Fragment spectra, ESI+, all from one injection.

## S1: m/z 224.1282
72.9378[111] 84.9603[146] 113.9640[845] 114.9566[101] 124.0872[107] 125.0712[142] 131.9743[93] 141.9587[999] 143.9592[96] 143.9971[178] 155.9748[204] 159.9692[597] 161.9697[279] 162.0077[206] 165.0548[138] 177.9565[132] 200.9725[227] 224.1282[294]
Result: Tentative composition C12H18NO3+. The call may need more than this one scan. Much of the strong signal is not assigned to this ion. tR 4.6 min.

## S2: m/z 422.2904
57.0708[70][C4H9+] 71.0863[177][C5H11+] 80.9485[103] 82.9455[74] 83.0861[53][C6H11+] 90.9773[231] 109.1016[396][C8H13+] 127.1120[999][C8H15O+] 149.0233[380][C8H5O3+] 150.0269[52] 158.9642[74] 203.9611[51] 274.7260[51] 325.8726[60] 327.1247[62] 339.0281[51] 392.2977[58] 405.9934[54]
Result: Tentative composition C24H40NO5+. This scan alone may not settle the call. Confidence 0.85. tR 6.5 min.

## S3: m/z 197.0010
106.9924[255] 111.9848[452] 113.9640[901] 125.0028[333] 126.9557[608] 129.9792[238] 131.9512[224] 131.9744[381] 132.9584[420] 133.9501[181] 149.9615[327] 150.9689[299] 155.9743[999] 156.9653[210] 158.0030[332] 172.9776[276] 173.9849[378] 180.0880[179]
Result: Likely inorganic or metal-containing ion. Confidence 0.80. tR 8.5 min.

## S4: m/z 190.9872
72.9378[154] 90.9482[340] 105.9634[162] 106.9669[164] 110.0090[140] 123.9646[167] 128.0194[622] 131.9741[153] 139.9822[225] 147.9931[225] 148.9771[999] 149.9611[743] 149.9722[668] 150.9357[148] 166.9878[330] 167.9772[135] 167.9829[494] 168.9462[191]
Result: Likely inorganic or metal-containing ion. Confidence 0.80. tR 8.9 min.

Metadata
Instrument: Q Exactive
Study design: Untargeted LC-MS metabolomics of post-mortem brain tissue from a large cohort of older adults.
Run details: run type: blank
Dataset: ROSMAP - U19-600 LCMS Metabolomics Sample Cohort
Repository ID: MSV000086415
